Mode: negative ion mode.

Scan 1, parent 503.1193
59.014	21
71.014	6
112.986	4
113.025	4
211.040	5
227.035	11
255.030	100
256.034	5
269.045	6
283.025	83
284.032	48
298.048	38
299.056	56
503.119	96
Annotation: Tentatively Rhamnocitrin 3-(6''-acetylglucoside), COc1cc(O)c2c(=O)c(OC3OC(COC(C)=O)C(O)C(O)C3O)c(-c3ccc(O)cc3)oc2c1 or a related isomer (C24H24O12, [M-H]-). Likely class: Flavonoids. (p = 0.52). Collision energy 27.5.
Chance of each structure for C24H24O12 [M-H]-: Rhamnocitrin 3-(6''-acetylglucoside), COc1cc(O)c2c(=O)c(OC3OC(COC(C)=O)C(O)C(O)C3O)c(-c3ccc(O)cc3)oc2c1 (5%); COc1ccc(-c2oc3cc(O)cc(O)c3c(=O)c2OC2OC(COC(C)=O)C(O)C(O)C2O)cc1 (in silico) (5%); COc1ccc(-c2oc3cc(OC4OC(COC(C)=O)C(O)C(O)C4O)cc(O)c3c(=O)c2O)cc1 (4%); not listed (86%)
Assigned peaks: 503.119 C24H23O12- (precursor); 299.056 C16H11O6-; 298.048 C16H10O6-•; 284.032 C15H8O6-•; 269.045 C15H9O5-; 227.035 C13H7O4-; 211.040 C13H7O3-; 113.025 C5H5O3-; 71.014 C3H3O2-; 59.014 C2H3O2-

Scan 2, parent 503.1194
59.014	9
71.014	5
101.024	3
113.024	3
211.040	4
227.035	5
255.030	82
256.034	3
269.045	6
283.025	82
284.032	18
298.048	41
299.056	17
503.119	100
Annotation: Tentatively Rhamnocitrin 3-(6''-acetylglucoside), COc1cc(O)c2c(=O)c(OC3OC(COC(C)=O)C(O)C(O)C3O)c(-c3ccc(O)cc3)oc2c1 or a related isomer (C24H24O12, [M-H]-). Likely class: Flavonoids. (p = 0.52). Collision energy 27.5.
Chance of each structure for C24H24O12 [M-H]-: Rhamnocitrin 3-(6''-acetylglucoside), COc1cc(O)c2c(=O)c(OC3OC(COC(C)=O)C(O)C(O)C3O)c(-c3ccc(O)cc3)oc2c1 (5%); COc1ccc(-c2oc3cc(O)cc(O)c3c(=O)c2OC2OC(COC(C)=O)C(O)C(O)C2O)cc1 (in silico) (5%); COc1ccc(-c2oc3cc(OC4OC(COC(C)=O)C(O)C(O)C4O)cc(O)c3c(=O)c2O)cc1 (4%); not listed (86%)
Assigned peaks: 503.119 C24H23O12- (precursor); 299.056 C16H11O6-; 298.048 C16H10O6-•; 269.045 C15H9O5-; 227.035 C13H7O4-; 211.040 C13H7O3-; 71.014 C3H3O2-; 59.014 C2H3O2-

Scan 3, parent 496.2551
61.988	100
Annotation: Ion formula probably C25H38NO9-. (p = 0.56). Collision energy 27.5.

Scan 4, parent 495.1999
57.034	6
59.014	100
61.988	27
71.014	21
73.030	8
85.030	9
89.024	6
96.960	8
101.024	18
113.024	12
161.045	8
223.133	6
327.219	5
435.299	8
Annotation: Small ions: 113.024 C5H5O3-, 101.024 C4H5O3-, 89.024 C3H5O3-, 85.030 C4H5O2-, 73.030 C3H5O2-, 71.014 C3H3O2-, 59.014 C2H3O2-, 57.034 C3H5O-. Collision energy 27.5.

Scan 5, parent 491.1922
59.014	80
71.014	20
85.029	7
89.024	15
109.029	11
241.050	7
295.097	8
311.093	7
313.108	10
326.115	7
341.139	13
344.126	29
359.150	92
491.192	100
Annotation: Tentatively Schizandriside, COc1cc(C2c3cc(O)c(OC)cc3CC(CO)C2COC2OCC(O)C(O)C2O)ccc1O or a related isomer (C25H32O10, [M-H]-). Likely class: Lignan glycosides. (p = 0.52). Collision energy 27.5.
Chance of each structure for C25H32O10 [M-H]-: Schizandriside, COc1cc(C2c3cc(O)c(OC)cc3CC(CO)C2COC2OCC(O)C(O)C2O)ccc1O (20%); Isolariciresinol 9'-O-arabinofuranoside, COc1cc(C2c3cc(O)c(OC)cc3CC(CO)C2COC2OC(CO)C(O)C2O)ccc1O (6%); not listed (74%)
Assigned peaks: 491.192 C25H31O10- (precursor); 359.150 C20H23O6-; 344.126 C19H20O6-•; 341.139 C20H21O5-; 313.108 C18H17O5-; 311.093 C18H15O5-; 241.050 C14H9O4-; 109.029 C6H5O2-; 89.024 C3H5O3-; 85.029 C4H5O2-; 71.014 C3H3O2-; 59.014 C2H3O2-

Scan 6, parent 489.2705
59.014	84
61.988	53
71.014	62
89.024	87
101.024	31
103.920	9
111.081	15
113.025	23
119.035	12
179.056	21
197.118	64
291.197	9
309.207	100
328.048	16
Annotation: The ion is C24H41O10-. Likely class: Fatty Acyls. (p = 1.00). Collision energy 27.5.
Assigned peaks: 291.197 C18H27O3-; 197.118 C11H17O3-; 179.056 C6H11O6-; 119.035 C4H7O4-; 113.025 C5H5O3-; 111.081 C7H11O-; 101.024 C4H5O3-; 89.024 C3H5O3-; 71.014 C3H3O2-; 59.014 C2H3O2-

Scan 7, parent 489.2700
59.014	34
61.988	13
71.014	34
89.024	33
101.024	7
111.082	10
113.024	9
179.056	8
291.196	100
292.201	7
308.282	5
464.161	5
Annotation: Ion formula probably C24H41O10-. (p = 0.80). Collision energy 27.5.
Assigned peaks: 291.196 C18H27O3-; 179.056 C6H11O6-; 113.024 C5H5O3-; 111.082 C7H11O-; 101.024 C4H5O3-; 89.024 C3H5O3-; 71.014 C3H3O2-; 59.014 C2H3O2-

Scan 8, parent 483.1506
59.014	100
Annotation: Ion formula probably C22H27O12-. (p = 0.65). Collision energy 27.5.
Assigned peaks: 59.014 C2H3O2-

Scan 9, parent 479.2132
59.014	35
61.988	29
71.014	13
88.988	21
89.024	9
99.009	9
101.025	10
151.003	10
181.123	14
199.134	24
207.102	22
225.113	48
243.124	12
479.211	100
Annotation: Small ions: 101.025 C4H5O3-, 99.009 C4H3O3-, 89.024 C3H5O3-, 71.014 C3H3O2-, 59.014 C2H3O2-. Often a marker: 89.024 (lactate); isomers are possible. Collision energy 27.5.

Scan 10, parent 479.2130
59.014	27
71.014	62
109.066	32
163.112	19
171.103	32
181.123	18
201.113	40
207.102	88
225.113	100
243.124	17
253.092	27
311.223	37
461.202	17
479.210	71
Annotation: Small ions: 171.103 C9H15O3-, 109.066 C7H9O-, 71.014 C3H3O2-, 59.014 C2H3O2-. Collision energy 27.5.

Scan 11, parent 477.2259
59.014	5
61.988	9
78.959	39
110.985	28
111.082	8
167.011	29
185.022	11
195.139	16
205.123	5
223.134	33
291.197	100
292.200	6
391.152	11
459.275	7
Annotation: Small ions: 111.082 C7H11O-, 59.014 C2H3O2-. Collision energy 27.5.

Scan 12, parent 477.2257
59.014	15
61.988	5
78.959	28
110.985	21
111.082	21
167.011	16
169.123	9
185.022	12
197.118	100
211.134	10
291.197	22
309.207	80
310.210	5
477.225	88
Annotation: Small ions: 111.082 C7H11O-, 59.014 C2H3O2-. Collision energy 27.5.

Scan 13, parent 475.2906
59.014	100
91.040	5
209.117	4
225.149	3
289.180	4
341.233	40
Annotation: Small ions: 91.040 C3H7O3-, 59.014 C2H3O2-. Collision energy 27.5.

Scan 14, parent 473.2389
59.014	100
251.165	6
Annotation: Ion formula probably C23H37O10-. (p = 0.51). Collision energy 27.5.
Assigned peaks: 251.165 C15H23O3-; 59.014 C2H3O2-

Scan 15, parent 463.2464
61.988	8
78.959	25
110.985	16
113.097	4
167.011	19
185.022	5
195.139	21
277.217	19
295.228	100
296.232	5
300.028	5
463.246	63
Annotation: Ion C22H40O8P-, likely [M-H]- of C22H41O8P; structure open. Likely class: Glycerophospholipids. (p = 0.83). Collision energy 27.5.
Chance of each structure for C22H41O8P [M-H]-: CCCCCC1OC1CC=CCCCCCCCC(=O)OCC(O)COP(=O)(O)OC (in silico) (17%); CCCCCC(O)C=CC=CCCCCCCCC(=O)OC(CO)COP(=O)(O)OC (in silico) (3%); not listed (80%)
Assigned peaks: 463.246 C22H40O8P- (precursor); 295.228 C18H31O3-; 277.217 C18H29O2-; 195.139 C12H19O2-; 185.022 C4H10O6P-; 167.011 C4H8O5P-; 113.097 C7H13O-; 110.985 CH4O4P-; 78.959 O3P-

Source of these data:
Study organism: Robinia pseudoacacia
Mass spectrometer: Q Exactive
Data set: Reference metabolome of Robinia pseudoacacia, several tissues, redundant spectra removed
